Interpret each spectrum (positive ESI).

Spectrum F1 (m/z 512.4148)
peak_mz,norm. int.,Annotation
89.0596,100,C4H9O2+
133.0857,88,
117.0908,49,C6H13O2+
85.1012,35,C6H13+
327.2010,24,C14H31O8+
95.0854,24,C7H11+
109.1011,23,C8H13+
81.0699,20,C6H9+
83.0855,18,C6H11+
97.1010,16,C7H13+
107.0852,16,C8H11+
121.1010,15,
113.1323,15,C8H17+
123.1165,15,C9H15+
177.1118,15,C8H17O4+
119.0853,13,C9H11+
135.1167,12,C10H15+
133.1005,12,
477.2962,12,
447.3463,12,
111.1166,11,C8H15+
229.2156,11,C14H29O2+
Result: C26H58NO8+; most likely C26H54O8 as [M+NH4]+. No structure assigned. This scan alone may not settle the call. Observed at 10.7 min.
Ranked candidates for C26H54O8 [M+NH4]+: Dodecylheptaglycol, CCCCCCCCCCCCOCCOCCOCCOCCOCCOCCOCCO, p=18% | something else, p=82%

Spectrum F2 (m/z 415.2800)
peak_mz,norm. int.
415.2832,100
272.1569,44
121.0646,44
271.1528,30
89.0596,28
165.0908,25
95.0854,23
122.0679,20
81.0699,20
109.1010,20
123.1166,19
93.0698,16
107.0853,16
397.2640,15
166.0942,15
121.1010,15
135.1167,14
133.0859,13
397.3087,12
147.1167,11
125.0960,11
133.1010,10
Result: By mass alone: 135.1167 C10H15+, 125.0960 C8H13O+, 123.1166 C9H15+, 121.0646 C8H9O+, 109.1010 C8H13+, 107.0853 C8H11+, 95.0854 C7H11+, 93.0698 C7H9+, 89.0596 C4H9O2+, 81.0699 C6H9+. Observed at 10.8 min.

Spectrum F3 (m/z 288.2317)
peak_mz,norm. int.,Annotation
288.2311,100,C19H30NO+ precursor
117.0697,33,C9H9+
173.1322,13,C13H17+
131.0853,12,C10H11+
88.1120,5,C5H14N+
91.0540,3,C7H7+
119.0853,2,C9H11+
175.1474,2,C13H19+
133.1009,2,
109.1013,2,C8H13+
270.1874,2,
95.0854,2,C7H11+
105.0699,1,C8H9+
270.2284,1,
Result: C19H30NO+; most likely C19H29NO as [M+H]+. No structure assigned. Observed at 10.5 min.

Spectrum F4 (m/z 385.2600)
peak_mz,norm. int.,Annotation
367.2647,100,
95.0854,80,C7H11+
109.1011,62,C8H13+
367.2254,59,
81.0699,52,C6H9+
159.1167,49,
121.1010,44,
123.1166,41,C9H15+
107.0854,39,C8H11+
135.1167,33,C10H15+
339.2696,33,
173.1323,33,C13H17+
233.1532,32,
147.1166,32,
133.1009,31,
93.0698,30,C7H9+
119.0854,28,C9H11+
145.1009,28,
105.0698,26,C8H9+
149.1323,26,C11H17+
83.0856,25,C6H11+
161.1324,22,C12H17+
Result: Ion formula probably C21H37O6+. Another ion of the same compound would help confirm this. Observed at 10.6 min.

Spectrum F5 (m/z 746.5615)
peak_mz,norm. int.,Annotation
227.2002,100,C14H27O2+
131.1064,69,C7H15O2+
89.0596,18,C4H9O2+
117.0908,12,C6H13O2+
133.0856,11,
189.1481,10,C10H21O3+
184.0734,6,
447.3467,5,
Result: Ion formula probably C37H80NO13+. The call may need more than this one scan. Observed at 10.5 min.
Ranked candidates for C37H76O13 [M+NH4]+: CCCCCCCCCCCCCOCCOCCOCCOCCOCCOCCOCCOCCOCCOCCOCCOCCO, p=17% | something else, p=83%

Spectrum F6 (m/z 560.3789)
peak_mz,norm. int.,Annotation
103.0388,100,C4H7O3+
87.0440,54,C4H7O2+
131.0701,31,C6H11O3+
291.2310,22,C19H31O2+
121.0646,19,C8H9O+
89.0596,17,C4H9O2+
560.3853,17,
175.0964,15,C8H15O4+
85.1011,15,C6H13+
165.0908,14,C10H13O2+
247.2052,14,C17H27O+
285.1687,13,C15H25O5+
135.0802,13,C9H11O+
133.0857,11,
147.0653,11,C6H11O4+
417.2107,9,C20H33O9+
149.0959,7,C10H13O+
147.0805,7,C10H11O+
209.1170,7,C12H17O3+
179.1064,6,C11H15O2+
235.1165,6,C10H19O6+
191.0916,4,C8H15O5+
Result: Tentatively CCCCCCCCCc1ccc(OCCOCCOCCOCCOCCOCCOCC(=O)O)cc1 or a related isomer (C29H50O9, [M+NH4]+). Observed at 10.6 min.
Ranked candidates for C29H50O9 [M+NH4]+: CCCCCCCCCc1ccc(OCCOCCOCCOCCOCCOCCOCC(=O)O)cc1, p=36% | CCC(C)CCC(CC)c1ccc(OCCOCCOCCOCCOCCOCCOCC(=O)O)cc1, p=8% | something else, p=56%

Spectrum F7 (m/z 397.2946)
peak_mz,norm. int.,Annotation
121.0646,100,C8H9O+
109.1011,65,C8H13+
95.0854,64,C7H11+
379.2644,62,
89.0596,59,
165.0908,57,C10H13O2+
271.1534,54,C14H23O5+
81.0699,46,C6H9+
97.1010,42,C7H13+
123.1166,42,C9H15+
93.0698,41,C7H9+
107.0854,38,C8H11+
121.1011,38,
379.3062,35,
379.2254,34,
133.0859,31,
149.1325,30,C11H17+
135.1166,30,C10H15+
133.1009,30,
119.0854,29,C9H11+
85.1011,27,C6H13+
137.1324,27,C10H17+
Result: C23H41O5+; most likely C23H40O5 as [M+H]+. No structure assigned. Observed at 10.7 min.

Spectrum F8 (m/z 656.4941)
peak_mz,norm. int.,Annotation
157.1222,100,C9H17O2+
99.0803,34,C6H11O+
115.0753,31,C6H11O2+
117.0909,19,C6H13O2+
81.0699,16,C6H9+
101.0961,11,C6H13O+
97.0648,10,C6H9O+
215.1638,8,C12H23O3+
175.1327,7,C9H19O3+
109.1008,7,C8H13+
101.0596,7,C5H9O2+
236.1479,5,C10H22NO5+
447.3467,5,
95.0854,5,C7H11+
233.1748,5,C12H25O4+
121.1010,5,
93.0699,4,C7H9+
Result: C33H70NO11+; most likely C33H66O11 as [M+NH4]+. No structure assigned. Class: Organooxygen compounds. Observed at 10.5 min.
Ranked candidates for C33H66O11 [M+NH4]+: C=CCOCC(C)OCC(C)OCC(C)OCC(C)OCC(C)OCC(C)OCC(C)OCC(C)OCC(C)OCC(C)O (in silico), p=15% | C=CCOC(C)COC(C)COC(C)COC(C)COC(C)COC(C)COC(C)COC(C)COC(C)COC(C)CO (in silico), p=5% | something else, p=80%

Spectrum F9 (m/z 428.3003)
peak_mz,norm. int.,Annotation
87.0440,100,C4H7O2+
221.1170,65,C13H17O3+
103.0388,49,C4H7O3+
285.1324,42,C14H21O6+
135.0802,37,C9H11O+
153.0908,30,C9H13O2+
85.1011,28,C6H13+
121.0646,27,C8H9O+
165.0908,25,C10H13O2+
133.0645,21,C9H9O+
239.1274,19,C13H19O4+
161.0959,17,C11H13O+
159.0803,14,C11H11O+
179.1063,14,C11H15O2+
149.0960,13,C10H13O+
177.0907,12,C11H13O2+
93.0698,9,C7H9+
183.1014,9,C10H15O3+
95.0854,6,C7H11+
109.0646,6,C7H9O+
109.1010,6,C8H13+
89.0596,6,
Result: Tentatively 2-[2-[2-[2-(4-nonylphenoxy)ethoxy]ethoxy]ethoxy]acetic acid, CCCCCCCCCc1ccc(OCCOCCOCCOCC(=O)O)cc1 or a related isomer (C23H38O6, [M+NH4]+). Observed at 10.6 min.
Ranked candidates for C23H38O6 [M+NH4]+: 2-[2-[2-[2-(4-nonylphenoxy)ethoxy]ethoxy]ethoxy]acetic acid, CCCCCCCCCc1ccc(OCCOCCOCCOCC(=O)O)cc1, p=13% | CCC(C)CCC(CC)c1ccc(OCCOCCOCCOCC(=O)O)cc1, p=4% | something else, p=83%

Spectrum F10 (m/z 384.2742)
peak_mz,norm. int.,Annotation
177.0907,100,C11H13O2+
149.0960,78,C10H13O+
241.1066,45,C12H17O5+
133.0646,43,C9H9O+
103.0388,42,C4H7O3+
85.1012,32,C6H13+
135.0802,23,C9H11O+
105.0697,18,C8H9+
121.0646,17,C8H9O+
121.1009,16,
223.0960,14,
149.0595,13,C9H9O2+
95.0853,12,C7H11+
349.2732,12,
109.1011,12,C8H13+
366.2455,11,
87.0440,11,C4H7O2+
331.2620,10,
81.0699,9,C6H9+
123.1165,9,C9H15+
139.0750,9,C8H11O2+
107.0854,8,C8H11+
Result: C21H38NO5+; most likely C21H34O5 as [M+NH4]+. No structure assigned. Observed at 10.6 min.

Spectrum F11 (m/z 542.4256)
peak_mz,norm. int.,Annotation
89.0596,100,C4H9O2+
133.0857,72,
95.0853,42,C7H11+
109.1011,39,C8H13+
123.1166,33,C9H15+
81.0699,31,C6H9+
85.1012,30,C6H13+
107.0854,28,C8H11+
121.1008,26,
177.1113,25,C8H17O4+
93.0697,23,C7H9+
105.0697,23,C8H9+
133.1009,21,
135.1163,20,C10H15+
119.0857,19,C9H11+
147.1168,19,
524.3116,18,
159.1160,17,
149.1323,17,C11H17+
85.0648,16,C5H9O+
123.0806,16,C8H11O+
145.1011,16,
Result: C27H60NO9+; most likely C27H56O9 as [M+NH4]+. No structure assigned. This scan alone may not settle the call. Observed at 10.6 min.
Ranked candidates for C27H56O9 [M+NH4]+: CCCCCCCCCCCOCCOCCOCCOCCOCCOCCOCCOCCO, p=46% | something else, p=54%

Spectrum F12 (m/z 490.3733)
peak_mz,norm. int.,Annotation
104.1067,100,C5H14NO+
490.3730,94,C26H52NO7+ precursor
132.1016,20,C6H14NO2+
Result: [M+H]+ of C26H51NO7; probably LDGCC 16:0, CCCCCCCCCCCCCCCC(=O)OCC(O)COC(OCC[N+](C)(C)C)C(=O)[O-] or a near isomer. Observed at 10.5 min.
Ranked candidates for C26H51NO7 [M+H]+: LDGCC 16:0, CCCCCCCCCCCCCCCC(=O)OCC(O)COC(OCC[N+](C)(C)C)C(=O)[O-], p=84% | something else, p=16%

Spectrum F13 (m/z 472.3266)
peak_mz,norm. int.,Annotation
103.0388,100,C4H7O3+
87.0440,71,C4H7O2+
197.1168,66,C11H17O3+
121.0645,48,C8H9O+
135.0801,46,C9H11O+
329.1587,44,C16H25O7+
165.0908,29,C10H13O2+
89.0596,26,
265.1427,25,
149.0959,24,C10H13O+
131.0701,24,C6H11O3+
85.1011,23,C6H13+
177.0907,23,C11H13O2+
179.1063,19,C11H15O2+
209.1166,16,C12H17O3+
283.1530,13,C15H23O5+
109.0646,13,C7H9O+
159.0801,11,C11H11O+
147.0650,11,C6H11O4+
95.0853,10,C7H11+
93.0697,10,C7H9+
291.2310,10,C19H31O2+
Result: Tentatively CCCCCCCCCc1ccc(OCCOCCOCCOCCOCC(=O)O)cc1 or a related isomer (C25H42O7, [M+NH4]+). Observed at 10.6 min.
Ranked candidates for C25H42O7 [M+NH4]+: CCCCCCCCCc1ccc(OCCOCCOCCOCCOCC(=O)O)cc1, p=21% | CCC(C)CCC(CC)c1ccc(OCCOCCOCCOCCOCC(=O)O)cc1, p=9% | CCCCCCC(C)(C)c1ccc(OCCOCCOCCOCCOCC(=O)O)cc1 (in silico), p=5% | something else, p=65%

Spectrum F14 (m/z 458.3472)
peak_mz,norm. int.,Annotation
315.1794,100,C16H27O6+
89.0595,83,
121.0645,77,C8H9O+
133.0856,64,
165.0907,54,C10H13O2+
85.1011,25,C6H13+
441.3199,24,C25H45O6+ loss of NH3
291.2309,22,
209.1167,22,C12H17O3+
247.2050,20,C17H27O+
147.0801,11,C10H11O+
177.1119,10,
93.0697,8,C7H9+
227.1273,6,C12H19O4+
87.0440,4,C4H7O2+
Result: Tentatively CCCCCCCCCc1ccc(OCCOCCOCCOCCOCCO)cc1 or a related isomer (C25H44O6, [M+NH4]+). Observed at 10.7 min.
Ranked candidates for C25H44O6 [M+NH4]+: CCCCCCC(C)(C)c1ccc(OCCOCCOCCOCCOCCO)cc1, p=28% | CCCCCCCCCc1ccc(OCCOCCOCCOCCOCCO)cc1, p=14% | something else, p=58%

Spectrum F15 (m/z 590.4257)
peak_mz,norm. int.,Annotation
149.0959,100,C10H13O+
121.0646,35,C8H9O+
89.0596,28,
133.0856,22,
207.1376,16,C13H19O2+
291.2311,12,C19H31O2+
147.0802,9,C10H11O+
165.0907,6,C10H13O2+
177.1121,6,
189.1271,6,C13H17O+
191.1426,5,C13H19O+
247.2051,5,C17H27O+
85.1011,5,C6H13+
573.3995,4,C31H57O9+ loss of NH3
135.0801,4,C9H11O+
117.0907,4,C6H13O2+
Result: C31H60NO9+; most likely C31H56O9 as [M+NH4]+. No structure assigned. Observed at 10.7 min.
Ranked candidates for C31H56O9 [M+NH4]+: CCCCCCCCCc1ccc(OCCOCCOCCOCCOCCOCCOCCOCCO)cc1, p=27% | CCCCCCCCCc1ccccc1OCCOCCOCCOCCOCCOCCOCCOCCO, p=5% | CCCCCCC(C)(C)c1ccc(OCCOCCOCCOCCOCCOCCOCCOCCO)cc1, p=4% | something else, p=64%

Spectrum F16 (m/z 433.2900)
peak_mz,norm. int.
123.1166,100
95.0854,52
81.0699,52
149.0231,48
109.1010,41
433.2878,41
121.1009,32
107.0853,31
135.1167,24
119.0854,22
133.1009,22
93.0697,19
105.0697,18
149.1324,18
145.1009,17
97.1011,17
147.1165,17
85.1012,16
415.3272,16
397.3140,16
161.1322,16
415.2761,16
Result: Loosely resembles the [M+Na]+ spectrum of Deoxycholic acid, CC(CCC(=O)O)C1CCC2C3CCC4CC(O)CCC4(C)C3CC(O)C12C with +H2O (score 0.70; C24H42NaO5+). Formula candidates: C21H41N2O7+ 0.89. Top candidate: [M+H]+ of C21H40N2O7. Assuming C21H41N2O7+: peaks explained: 161.1322 C12H17+, 149.1324 C11H17+, 149.0231 C8H5O3+, 135.1167 C10H15+, 123.1166 C9H15+, 119.0854 C9H11+, 109.1010 C8H13+, 107.0853 C8H11+, 105.0697 C8H9+, 97.1011 C7H13+, 95.0854 C7H11+, 93.0697 C7H9+, 85.1012 C6H13+, 81.0699 C6H9+. Observed at 10.7 min.

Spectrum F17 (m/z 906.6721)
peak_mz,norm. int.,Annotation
117.0909,100,C6H13O2+
175.1326,41,C9H19O3+
115.0752,22,C6H11O2+
233.1744,13,C12H25O4+
99.0803,8,C6H11O+
101.0960,5,C6H13O+
87.0440,5,C4H7O2+
447.3454,4,C28H47O4+
Result: [M+NH4]+ of C45H92O16, probably CC(O)COC(C)COC(C)COC(C)COC(C)COC(C)COC(C)COC(C)COC(C)COC(C)COC(C)COC(C)COC(C)COC(C)COC(C)CO. Observed at 10.5 min.
Ranked candidates for C45H92O16 [M+NH4]+: CC(O)COC(C)COC(C)COC(C)COC(C)COC(C)COC(C)COC(C)COC(C)COC(C)COC(C)COC(C)COC(C)COC(C)COC(C)CO, p=77% | something else, p=23%

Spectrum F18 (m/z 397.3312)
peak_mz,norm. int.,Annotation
95.0854,100,C7H11+
109.1010,90,C8H13+
379.2643,89,
81.0699,81,C6H9+
123.1166,57,C9H15+
379.3167,54,
107.0854,52,C8H11+
121.1010,52,
379.2262,48,
127.1116,42,C8H15O+
99.0803,42,C6H11O+
133.1010,41,
97.1010,41,C7H13+
93.0699,38,C7H9+
135.1165,37,C10H15+
149.1323,36,C11H17+
119.0854,34,C9H11+
83.0855,32,C6H11+
105.0699,32,C8H9+
147.1165,31,
137.1323,29,C10H17+
161.1323,28,C12H17+
Result: C24H45O4+; most likely C24H44O4 as [M+H]+. No structure assigned. Observed at 10.6 min.

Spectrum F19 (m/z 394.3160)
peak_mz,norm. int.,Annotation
249.1844,100,
281.2102,89,C17H29O3+
113.0959,49,C7H13O+
95.0854,32,C7H11+
189.1633,27,C14H21+
266.2112,27,
109.1009,26,C8H13+
81.0699,25,C6H9+
163.0966,25,C7H15O4+
359.2569,24,
121.1010,21,
107.0853,21,C8H11+
135.1165,19,C10H15+
209.1015,19,C8H17O6+
195.1223,19,C8H19O5+
376.2281,19,
85.1012,18,C6H13+
89.0596,18,C4H9O2+
231.1739,18,
87.0440,17,C4H7O2+
377.3252,16,
123.1164,16,C9H15+
Result: C20H44NO6+; most likely C20H40O6 as [M+NH4]+. No structure assigned. Observed at 10.7 min.

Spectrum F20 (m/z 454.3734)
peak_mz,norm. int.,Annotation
95.0854,100,C7H11+
109.1011,89,C8H13+
159.1166,71,
81.0699,70,C6H9+
119.0854,67,C9H11+
401.3035,66,
121.1008,64,
133.1009,58,
107.0854,56,C8H11+
123.1165,51,C9H15+
135.1166,51,C10H15+
147.1169,48,
117.0909,45,C6H13O2+
419.3150,45,
149.0230,45,
149.1323,43,C11H17+
89.0596,43,C4H9O2+
145.1010,43,
93.0698,43,C7H9+
83.0855,40,C6H11+
97.1012,40,C7H13+
161.1323,39,C12H17+
Result: Tentatively CCCCCCCCCCCOCCOCCOCCOCCOCCOCCO or a related isomer (C23H48O7, [M+NH4]+). This scan alone may not settle the call. Observed at 10.5 min.
Ranked candidates for C23H48O7 [M+NH4]+: CCCCCCCCCCCOCCOCCOCCOCCOCCOCCO, p=56% | something else, p=44%

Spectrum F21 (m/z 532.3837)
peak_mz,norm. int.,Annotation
149.0959,100,C10H13O+
121.0646,28,C8H9O+
207.1376,19,C13H19O2+
189.1268,7,C13H17O+
147.0803,7,C10H11O+
191.1426,6,C13H19O+
117.0909,5,C6H13O2+
121.1010,4,
Result: C28H54NO8+; most likely C28H50O8 as [M+NH4]+. No structure assigned. This scan alone may not settle the call. Observed at 10.5 min.
Ranked candidates for C28H50O8 [M+NH4]+: CC(C)(C)CC(C)(C)c1ccc(OCCOCCOCCOCCOCCOCCOCCO)cc1, p=28% | something else, p=72%

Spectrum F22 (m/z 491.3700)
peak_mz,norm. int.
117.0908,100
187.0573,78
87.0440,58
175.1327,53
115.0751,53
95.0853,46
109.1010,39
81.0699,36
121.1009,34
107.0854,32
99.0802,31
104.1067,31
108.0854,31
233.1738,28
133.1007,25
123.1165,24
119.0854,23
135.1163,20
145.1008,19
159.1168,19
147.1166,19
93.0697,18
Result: By mass alone: 135.1163 C10H15+, 123.1165 C9H15+, 119.0854 C9H11+, 117.0908 C6H13O2+, 115.0751 C6H11O2+, 109.1010 C8H13+, 107.0854 C8H11+, 104.1067 C5H14NO+, 99.0802 C6H11O+, 95.0853 C7H11+, 93.0697 C7H9+, 87.0440 C4H7O2+, 81.0699 C6H9+. Observed at 10.7 min.
